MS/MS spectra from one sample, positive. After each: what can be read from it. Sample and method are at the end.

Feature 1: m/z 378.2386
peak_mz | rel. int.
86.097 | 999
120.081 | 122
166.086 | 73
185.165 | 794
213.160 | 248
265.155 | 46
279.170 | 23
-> [M+H]+ of C20H31N3O4; a weak lead is Ile-Val-Phe, CCC(C)C(N)C(=O)NC(C(=O)NC(Cc1ccccc1)C(=O)O)C(C)C or something close to it. Class: Polypeptides. (p = 0.52). Retention time: 4.8 min.
Structure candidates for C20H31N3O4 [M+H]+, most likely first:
Ile-Val-Phe, CCC(C)C(N)C(=O)NC(C(=O)NC(Cc1ccccc1)C(=O)O)C(C)C: 0.13
Leu-Val-Phe, CC(C)CC(N)C(=O)NC(C(=O)NC(Cc1ccccc1)C(=O)O)C(C)C: 0.10
Val-Leu-Phe, CC(C)CC(NC(=O)C(N)C(C)C)C(=O)NC(Cc1ccccc1)C(=O)O: 0.07
Val-Ile-Phe, CCC(C)C(NC(=O)C(N)C(C)C)C(=O)NC(Cc1ccccc1)C(=O)O: 0.06
other: 0.64
Peaks:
86.097 C5H12N+
120.081 C8H10N+
166.086 C9H12NO2+
185.165 C10H21N2O+
213.160 C11H21N2O2+
265.155 C14H21N2O3+

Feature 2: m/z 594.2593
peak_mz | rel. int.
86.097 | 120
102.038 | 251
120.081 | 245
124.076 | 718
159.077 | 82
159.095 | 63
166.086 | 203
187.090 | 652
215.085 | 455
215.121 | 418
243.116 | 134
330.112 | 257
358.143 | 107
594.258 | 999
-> By mass alone: 159.077 C6H11N2O3+, 124.076 C7H10NO+, 120.081 C8H10N+, 86.097 C5H12N+. Commonly read as 120.081 (phenylalanine immonium), 86.097 (leucine or isoleucine immonium), though other structures fit. Retention time: 4.9 min.

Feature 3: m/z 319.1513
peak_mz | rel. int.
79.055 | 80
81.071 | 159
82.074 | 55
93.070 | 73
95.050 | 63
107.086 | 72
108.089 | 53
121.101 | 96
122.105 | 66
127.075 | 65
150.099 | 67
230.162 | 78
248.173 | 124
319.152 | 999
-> Ion formula probably C16H24NaO5+. (p = 0.81). Retention time: 5.8 min.
Peaks:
79.055 C6H7+
81.071 C6H9+
93.070 C7H9+
95.050 C6H7O+
107.086 C8H11+
127.075 C7H11O2+
319.152 precursor

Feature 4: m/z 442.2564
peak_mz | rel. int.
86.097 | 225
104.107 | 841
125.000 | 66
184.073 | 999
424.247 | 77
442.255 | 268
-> Tentatively the lipid LPC 11:0;O (C19H40NO8P, [M+H]+). (p = 0.62). Retention time: 5.4 min.
Peaks:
86.097 C5H12N+
104.107 C5H14NO+
125.000 C2H6O4P+
184.073 C5H15NO4P+
424.247 C19H39NO7P+
442.255 precursor

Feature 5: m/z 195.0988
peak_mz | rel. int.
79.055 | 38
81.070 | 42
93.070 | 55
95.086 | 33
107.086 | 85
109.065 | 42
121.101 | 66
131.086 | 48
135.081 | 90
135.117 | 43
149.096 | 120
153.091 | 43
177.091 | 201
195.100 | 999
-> Ion formula probably C9H16NaO3+. (p = 0.59). Retention time: 5.4 min.
Peaks:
79.055 C6H7+
81.070 C6H9+
93.070 C7H9+
95.086 C7H11+
107.086 C8H11+
109.065 C7H9O+
135.081 C9H11O+
153.091 C9H13O2+
195.100 precursor

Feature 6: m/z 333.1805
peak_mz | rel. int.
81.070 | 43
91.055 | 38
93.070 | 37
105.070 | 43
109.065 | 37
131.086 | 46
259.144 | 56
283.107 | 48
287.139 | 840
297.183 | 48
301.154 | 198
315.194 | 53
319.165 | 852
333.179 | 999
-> Ion C18H25N2O4+, likely [M+H]+ of C18H24N2O4; structure open. (p = 0.86). Retention time: 5.7 min.
Peaks:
81.070 C6H9+
91.055 C7H7+
93.070 C7H9+
105.070 C8H9+
109.065 C7H9O+
131.086 C10H11+
259.144 C15H19N2O2+
287.139 C16H19N2O3+
319.165 C17H23N2O4+
333.179 precursor

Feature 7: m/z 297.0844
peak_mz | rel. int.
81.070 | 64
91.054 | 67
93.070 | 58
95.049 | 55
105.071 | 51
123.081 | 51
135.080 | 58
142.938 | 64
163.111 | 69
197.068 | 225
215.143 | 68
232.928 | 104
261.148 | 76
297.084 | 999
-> By mass alone: 135.080 C9H11O+, 123.081 C8H11O+, 95.049 C6H7O+, 93.070 C7H9+, 91.054 C7H7+, 81.070 C6H9+. Commonly read as 91.054 (benzyl or tropylium), though other structures fit. Retention time: 5.4 min.

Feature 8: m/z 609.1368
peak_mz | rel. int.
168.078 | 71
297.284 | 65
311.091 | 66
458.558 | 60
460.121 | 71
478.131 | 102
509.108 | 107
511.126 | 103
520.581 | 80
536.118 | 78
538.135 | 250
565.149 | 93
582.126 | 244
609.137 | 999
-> Losses from the precursor: HCN to 582.126, CO2 to 565.149. Retention time: 5.9 min.

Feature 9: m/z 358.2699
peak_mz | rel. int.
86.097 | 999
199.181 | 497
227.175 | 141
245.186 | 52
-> Ion C18H36N3O4+, likely [M+H]+ of C18H35N3O4; structure open. (p = 0.99). Retention time: 4.8 min.
Structure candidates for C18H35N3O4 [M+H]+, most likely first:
Leu-leu-leu, CC(C)CC(N)C(=O)NC(CC(C)C)C(=O)NC(CC(C)C)C(=O)O: 0.15
Ile-Ile-Ile, CCC(C)C(N)C(=O)NC(C(=O)NC(C(=O)O)C(C)CC)C(C)CC: 0.04
other: 0.81
Peaks:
86.097 C5H12N+
199.181 C11H23N2O+
227.175 C12H23N2O2+
245.186 C12H25N2O3+

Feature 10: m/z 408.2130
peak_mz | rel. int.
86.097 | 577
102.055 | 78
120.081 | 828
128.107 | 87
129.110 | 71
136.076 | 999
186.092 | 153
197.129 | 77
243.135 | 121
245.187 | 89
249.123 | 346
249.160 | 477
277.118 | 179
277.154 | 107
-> Ion C20H30N3O6+, likely [M+H]+ of C20H29N3O6; structure open. Class: Polypeptides. (p = 0.97). Retention time: 4.9 min.
Structure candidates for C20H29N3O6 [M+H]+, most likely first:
Glu-Leu-Phe, CC(C)CC(NC(=O)C(N)CCC(=O)O)C(=O)NC(Cc1ccccc1)C(=O)O: 0.08
Glu-Ile-Phe, CCC(C)C(NC(=O)C(N)CCC(=O)O)C(=O)NC(Cc1ccccc1)C(=O)O: 0.03
other: 0.89
Peaks:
86.097 C5H12N+
102.055 C4H8NO2+
120.081 C8H10N+
128.107 C7H14NO+
136.076 C8H10NO+
186.092 C12H12NO+
197.129 C10H17N2O2+
243.135 C11H19N2O4+
245.187 C12H25N2O3+
249.123 C13H17N2O3+
249.160 C14H21N2O2+
277.118 C14H17N2O4+

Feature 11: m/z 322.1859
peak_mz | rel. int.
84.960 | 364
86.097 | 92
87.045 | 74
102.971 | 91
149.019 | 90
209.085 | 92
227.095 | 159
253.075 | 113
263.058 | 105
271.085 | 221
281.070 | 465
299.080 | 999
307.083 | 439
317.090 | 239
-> By mass alone: 87.045 C4H7O2+, 86.097 C5H12N+. Retention time: 5.0 min.

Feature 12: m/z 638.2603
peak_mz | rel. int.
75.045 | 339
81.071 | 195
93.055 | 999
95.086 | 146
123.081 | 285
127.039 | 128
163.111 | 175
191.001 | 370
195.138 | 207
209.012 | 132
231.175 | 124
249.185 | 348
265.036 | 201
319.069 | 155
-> By mass alone: 163.111 C11H15O+, 127.039 C6H7O3+, 123.081 C8H11O+, 95.086 C7H11+, 93.055 C3H9O3+, 75.045 C3H7O2+. Retention time: 5.7 min.

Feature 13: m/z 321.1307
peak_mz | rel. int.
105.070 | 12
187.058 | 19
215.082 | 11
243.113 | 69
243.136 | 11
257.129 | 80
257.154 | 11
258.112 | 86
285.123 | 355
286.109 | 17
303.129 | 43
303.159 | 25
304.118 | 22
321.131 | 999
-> Ion formula probably C15H22NaO6+. This scan alone may not settle the call. Retention time: 5.0 min.

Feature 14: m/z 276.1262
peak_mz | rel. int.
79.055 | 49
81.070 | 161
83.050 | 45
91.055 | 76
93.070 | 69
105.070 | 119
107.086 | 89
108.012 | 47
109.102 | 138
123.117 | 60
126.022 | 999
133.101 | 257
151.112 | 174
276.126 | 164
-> Tentatively the lipid FA 10:1;O amide of taurine (C12H23NO5S, [M+H-H2O]+). (p = 0.54). Retention time: 5.7 min.
Peaks:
79.055 C6H7+
81.070 C6H9+
83.050 C5H7O+
91.055 C7H7+
93.070 C7H9+
105.070 C8H9+
107.086 C8H11+
108.012 C2H6NO2S+
109.102 C8H13+
123.117 C9H15+
126.022 C2H8NO3S+
133.101 C10H13+
151.112 C10H15O+
276.126 precursor

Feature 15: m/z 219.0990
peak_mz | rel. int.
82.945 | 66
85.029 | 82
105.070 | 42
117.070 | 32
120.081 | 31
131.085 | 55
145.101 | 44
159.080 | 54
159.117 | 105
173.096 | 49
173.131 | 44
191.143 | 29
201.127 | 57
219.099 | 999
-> By mass alone: 105.070 C8H9+, 85.029 C4H5O2+. Retention time: 4.9 min.

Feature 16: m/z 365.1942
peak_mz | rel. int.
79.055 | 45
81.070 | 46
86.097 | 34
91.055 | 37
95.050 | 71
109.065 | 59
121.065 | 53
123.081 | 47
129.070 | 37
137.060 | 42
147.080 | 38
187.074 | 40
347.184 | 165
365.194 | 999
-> Candidate ion formulas, none certain: C19H26N4NaO2+ (87% of fragment height). Losses from the precursor: H2O to 347.184. By mass alone: 129.070 C10H9+, 123.081 C8H11O+, 121.065 C8H9O+, 109.065 C7H9O+, 95.050 C6H7O+, 86.097 C5H12N+, 81.070 C6H9+, 79.055 C6H7+. Commonly read as 86.097 (leucine or isoleucine immonium), though other structures fit. Retention time: 5.0 min.

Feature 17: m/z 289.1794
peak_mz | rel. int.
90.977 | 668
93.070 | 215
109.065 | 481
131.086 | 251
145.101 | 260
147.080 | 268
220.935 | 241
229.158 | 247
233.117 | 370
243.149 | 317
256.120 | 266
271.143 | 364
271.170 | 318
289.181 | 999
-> Composition C18H25O3+; not identified further. (p = 1.00). Retention time: 5.9 min.
Structure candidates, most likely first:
CCC=CCC1=C(C=CC(O)CCCCC(=O)O)CCC1=O as [M+H-H2O]+: 0.08
CCC1OC(=O)CCCCC=CCC#CC2C1CC1OC12 as [M+H]+: 0.06
CCC(O)C=CC1C(=O)C=CC1CC=CCCCCC(=O)O as [M+H-H2O]+: 0.06
CCC=CCC1=C(C=C=CCCCCC(=O)O)CCC1=O as [M+H]+: 0.05
CC12CCC3C(CCC4=CC(=O)CC43C)C1CCC(=O)O2 as [M+H]+: 0.04
other: 0.71
Peaks:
93.070 C7H9+
109.065 C7H9O+
131.086 C10H11+
145.101 C11H13+
147.080 C10H11O+
229.158 C16H21O+
233.117 C14H17O3+
271.170 C18H23O2+
289.181 precursor

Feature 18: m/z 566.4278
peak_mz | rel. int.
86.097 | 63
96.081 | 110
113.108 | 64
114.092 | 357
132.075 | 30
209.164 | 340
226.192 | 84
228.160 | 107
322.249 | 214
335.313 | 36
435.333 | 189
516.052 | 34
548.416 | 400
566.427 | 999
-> [M+H]+ of C30H55N5O5; best candidate, uncertain: O=C1CCCCCNC(=O)CCCCCNC(=O)CCCCCNC(=O)CCCCCNC(=O)CCCCCN1. (p = 0.57). Retention time: 4.9 min.
Structure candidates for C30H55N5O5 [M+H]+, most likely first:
O=C1CCCCCNC(=O)CCCCCNC(=O)CCCCCNC(=O)CCCCCNC(=O)CCCCCN1: 0.57
other: 0.43
Peaks:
86.097 C5H12N+
96.081 C6H10N+
113.108 C6H13N2+
114.092 C6H12NO+
209.164 C12H21N2O+
226.192 C12H24N3O+
228.160 C12H22NO3+
322.249 C18H32N3O2+
435.333 C24H43N4O3+
548.416 C30H54N5O4+
566.427 precursor

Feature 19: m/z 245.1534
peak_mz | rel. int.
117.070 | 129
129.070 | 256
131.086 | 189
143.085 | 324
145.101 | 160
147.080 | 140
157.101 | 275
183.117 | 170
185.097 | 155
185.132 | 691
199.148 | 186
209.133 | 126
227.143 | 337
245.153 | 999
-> Losses from the precursor: H2O to 227.143, 2 H2O to 209.133, CH2O2 to 199.148, C2H4O2 to 185.132. By mass alone: 157.101 C12H13+, 145.101 C11H13+, 143.085 C11H11+, 131.086 C10H11+, 129.070 C10H9+, 117.070 C9H9+. Retention time: 5.6 min.

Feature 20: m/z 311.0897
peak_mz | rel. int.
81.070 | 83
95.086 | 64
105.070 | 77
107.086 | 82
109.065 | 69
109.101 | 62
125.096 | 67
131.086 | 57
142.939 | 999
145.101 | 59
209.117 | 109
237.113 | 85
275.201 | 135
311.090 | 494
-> By mass alone: 145.101 C11H13+, 131.086 C10H11+, 125.096 C8H13O+, 109.101 C8H13+, 109.065 C7H9O+, 107.086 C8H11+, 105.070 C8H9+, 95.086 C7H11+, 81.070 C6H9+. Retention time: 5.8 min.

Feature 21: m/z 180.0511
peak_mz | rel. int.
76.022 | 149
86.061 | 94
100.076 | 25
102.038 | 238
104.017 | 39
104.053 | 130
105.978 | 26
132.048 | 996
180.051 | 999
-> Ion formula probably C6H14NOS2+. (p = 0.74). Retention time: 4.8 min.
Structure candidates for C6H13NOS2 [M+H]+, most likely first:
N-ethyl-N-[methylsulfanyl(sulfinyl)methyl]ethanamine, CCN(CC)C(SC)=S=O: 0.19
other: 0.81
Peaks:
76.022 C2H6NS+
86.061 C4H8NO+
102.038 C4H8NS+
104.053 C4H10NS+
132.048 C5H10NOS+
180.051 precursor

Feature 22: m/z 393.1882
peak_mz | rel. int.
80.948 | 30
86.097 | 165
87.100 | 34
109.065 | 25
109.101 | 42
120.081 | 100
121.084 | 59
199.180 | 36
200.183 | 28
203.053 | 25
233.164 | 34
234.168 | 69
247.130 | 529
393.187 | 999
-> Losses from the precursor: C6H10O4 to 247.130. By mass alone: 120.081 C8H10N+, 109.101 C8H13+, 86.097 C5H12N+. Commonly read as 120.081 (phenylalanine immonium), 86.097 (leucine or isoleucine immonium), though other structures fit. Retention time: 5.5 min.

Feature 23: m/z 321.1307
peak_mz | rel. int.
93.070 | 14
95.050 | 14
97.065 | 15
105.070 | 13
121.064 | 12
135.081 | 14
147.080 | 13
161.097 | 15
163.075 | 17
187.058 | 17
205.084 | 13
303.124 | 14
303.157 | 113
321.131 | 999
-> Ion formula probably C15H22NaO6+. (p = 0.81). Retention time: 5.4 min.
Peaks:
93.070 C7H9+
95.050 C6H7O+
97.065 C6H9O+
105.070 C8H9+
121.064 C8H9O+
135.081 C9H11O+
147.080 C10H11O+
161.097 C11H13O+
163.075 C10H11O2+
187.058 C6H12NaO5+
205.084 C10H14NaO3+
321.131 precursor

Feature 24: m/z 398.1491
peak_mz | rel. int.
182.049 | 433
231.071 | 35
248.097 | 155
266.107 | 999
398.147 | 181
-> [M+H]+ of C16H23N5O5S, probably 2-Methylthioribosyl-trans-zeatin, CSc1nc(NCC=C(C)CO)c2ncn(C3OC(CO)C(O)C3O)c2n1. (p = 0.71). Retention time: 5.0 min.
Structure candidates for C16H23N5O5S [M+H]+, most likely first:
2-Methylthioribosyl-trans-zeatin, CSc1nc(NCC=C(C)CO)c2ncn(C3OC(CO)C(O)C3O)c2n1: 0.71
other: 0.29
Peaks:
182.049 C6H8N5S+
248.097 C11H14N5S+
266.107 C11H16N5OS+
398.147 precursor

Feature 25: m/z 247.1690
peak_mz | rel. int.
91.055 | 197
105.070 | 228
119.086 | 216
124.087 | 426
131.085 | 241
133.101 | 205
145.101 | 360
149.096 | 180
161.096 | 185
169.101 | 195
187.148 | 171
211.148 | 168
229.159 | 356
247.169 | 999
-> Composition C16H23O2+; not identified further. (p = 1.00). Retention time: 5.8 min.
Peaks:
91.055 C7H7+
105.070 C8H9+
119.086 C9H11+
131.085 C10H11+
133.101 C10H13+
145.101 C11H13+
149.096 C10H13O+
161.096 C11H13O+
169.101 C13H13+
187.148 C14H19+
211.148 C16H19+
229.159 C16H21O+
247.169 precursor

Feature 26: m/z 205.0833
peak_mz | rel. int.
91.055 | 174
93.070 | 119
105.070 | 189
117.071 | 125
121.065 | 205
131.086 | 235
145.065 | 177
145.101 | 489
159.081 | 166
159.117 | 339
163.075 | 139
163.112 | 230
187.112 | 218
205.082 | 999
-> By mass alone: 121.065 C8H9O+, 105.070 C8H9+, 93.070 C7H9+. Retention time: 5.4 min.

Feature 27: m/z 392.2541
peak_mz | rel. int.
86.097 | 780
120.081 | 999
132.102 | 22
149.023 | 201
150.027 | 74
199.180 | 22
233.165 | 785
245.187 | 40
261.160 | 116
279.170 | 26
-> [M+H]+ of C21H33N3O4; a weak lead is Phe-Leu-Ile, CCC(C)C(NC(=O)C(CC(C)C)NC(=O)C(N)Cc1ccccc1)C(=O)O or something close to it. Class: Polypeptides. (p = 0.52). Retention time: 5.5 min.
Peaks:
86.097 C5H12N+
120.081 C8H10N+
149.023 C8H5O3+
233.165 C14H21N2O+
261.160 C15H21N2O2+

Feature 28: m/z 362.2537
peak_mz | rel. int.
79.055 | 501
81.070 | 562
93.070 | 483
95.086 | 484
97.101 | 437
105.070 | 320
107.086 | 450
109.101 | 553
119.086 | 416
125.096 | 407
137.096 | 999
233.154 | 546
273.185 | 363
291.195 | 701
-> [M+NH4]+ of C18H32O6; a weak lead is delta14-9-PhytoF, CCC(O)C=CC(O)C1CC(O)C(CCCCCCCC(=O)O)O1 or something close to it. Class: Fatty Acyls. (p = 0.55). Retention time: 5.4 min.
Structure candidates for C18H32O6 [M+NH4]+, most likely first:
delta14-9-PhytoF, CCC(O)C=CC(O)C1CC(O)C(CCCCCCCC(=O)O)O1: 0.07
delta14-10-PhytoF, CCC(O)C=CC1OC(C(O)CCCCCCCC(=O)O)CC1O: 0.05
FA 18:2+4O, CCC(O)C1CC(O)C(C=CC(O)CCCCCCCC(=O)O)O1: 0.04
delta10-13-PhytoF, CCC1OC(C(O)C=CC(O)CCCCCCCC(=O)O)CC1O: 0.03
other: 0.81
Peaks:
79.055 C6H7+
81.070 C6H9+
93.070 C7H9+
95.086 C7H11+
97.101 C7H13+
105.070 C8H9+
107.086 C8H11+
109.101 C8H13+
119.086 C9H11+
125.096 C8H13O+
137.096 C9H13O+
233.154 C15H21O2+
273.185 C18H25O2+

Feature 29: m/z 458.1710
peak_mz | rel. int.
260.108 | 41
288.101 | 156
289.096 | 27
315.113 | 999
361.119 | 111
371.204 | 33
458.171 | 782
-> Ion C26H24N3O5+, likely [M+H]+ of C26H23N3O5; structure open. (p = 0.70). Retention time: 5.9 min.
Structure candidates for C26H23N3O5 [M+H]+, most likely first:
C=CCNC(=O)COC(=O)c1c2c(nc3ccccc13)C(=Cc1cccc([N+](=O)[O-])c1)CCC2: 0.11
O=C(COC(=O)c1c2c(nc3ccccc13)C(=Cc1cccc([N+](=O)[O-])c1)CCC2)NC1CC1: 0.06
O=C(COC(=O)c1c2c(nc3ccccc13)C(=Cc1ccc([N+](=O)[O-])cc1)CCC2)NC1CC1: 0.05
C=CCNC(=O)COC(=O)c1c2c(nc3ccccc13)C(=Cc1ccc([N+](=O)[O-])cc1)CCC2: 0.04
other: 0.74
Peaks:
260.108 C18H14NO+
315.113 C20H15N2O2+
361.119 C21H17N2O4+
458.171 precursor

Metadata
Source given for the study: environmental samples
MS platform: Q Exactive
Preparation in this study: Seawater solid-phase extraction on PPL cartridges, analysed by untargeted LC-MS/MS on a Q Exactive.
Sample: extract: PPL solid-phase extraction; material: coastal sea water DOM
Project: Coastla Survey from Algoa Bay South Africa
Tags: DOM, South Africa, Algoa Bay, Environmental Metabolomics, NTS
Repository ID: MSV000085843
